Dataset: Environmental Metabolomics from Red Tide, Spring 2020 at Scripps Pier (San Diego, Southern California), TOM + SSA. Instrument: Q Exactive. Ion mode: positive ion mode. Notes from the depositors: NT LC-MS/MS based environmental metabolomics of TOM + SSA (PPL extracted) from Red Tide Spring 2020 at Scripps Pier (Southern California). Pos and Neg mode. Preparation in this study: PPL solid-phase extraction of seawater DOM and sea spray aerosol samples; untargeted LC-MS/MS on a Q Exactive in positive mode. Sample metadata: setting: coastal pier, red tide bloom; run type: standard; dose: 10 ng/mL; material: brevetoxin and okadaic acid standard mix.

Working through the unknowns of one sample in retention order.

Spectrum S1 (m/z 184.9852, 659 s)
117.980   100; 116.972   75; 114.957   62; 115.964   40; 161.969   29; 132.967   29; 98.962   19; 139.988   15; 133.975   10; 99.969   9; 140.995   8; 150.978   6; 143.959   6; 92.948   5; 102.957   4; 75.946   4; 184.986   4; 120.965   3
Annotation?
Likely inorganic or metal-containing ion.

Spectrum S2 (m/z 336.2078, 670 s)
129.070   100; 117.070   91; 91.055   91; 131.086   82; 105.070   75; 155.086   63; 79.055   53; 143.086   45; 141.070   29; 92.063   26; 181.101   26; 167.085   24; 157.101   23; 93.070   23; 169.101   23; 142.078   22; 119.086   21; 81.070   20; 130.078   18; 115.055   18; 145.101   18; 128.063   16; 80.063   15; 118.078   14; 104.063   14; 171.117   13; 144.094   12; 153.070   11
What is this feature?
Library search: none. Ranked ion formulas (unconfirmed): C21H26N3O+, score 0.22.

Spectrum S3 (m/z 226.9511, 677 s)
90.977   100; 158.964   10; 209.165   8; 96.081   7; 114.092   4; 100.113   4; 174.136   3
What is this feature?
Likely inorganic or metal-containing ion. A better scan would help confirm this.

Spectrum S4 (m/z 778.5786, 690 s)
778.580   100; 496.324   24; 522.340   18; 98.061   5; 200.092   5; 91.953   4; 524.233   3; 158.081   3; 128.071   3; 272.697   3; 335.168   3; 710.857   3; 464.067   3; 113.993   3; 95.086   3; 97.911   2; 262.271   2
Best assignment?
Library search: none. Formula: undetermined.

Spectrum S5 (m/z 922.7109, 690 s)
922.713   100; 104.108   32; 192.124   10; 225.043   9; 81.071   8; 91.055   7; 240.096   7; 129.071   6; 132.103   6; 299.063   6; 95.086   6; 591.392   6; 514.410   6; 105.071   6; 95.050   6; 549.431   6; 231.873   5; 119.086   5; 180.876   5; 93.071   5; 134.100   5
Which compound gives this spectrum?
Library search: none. Formula: undetermined.

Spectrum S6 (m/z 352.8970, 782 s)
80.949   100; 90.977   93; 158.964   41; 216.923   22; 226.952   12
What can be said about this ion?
Likely inorganic or metal-containing ion.

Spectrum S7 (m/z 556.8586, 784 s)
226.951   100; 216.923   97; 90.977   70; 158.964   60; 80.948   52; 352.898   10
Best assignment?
Likely inorganic or metal-containing ion.
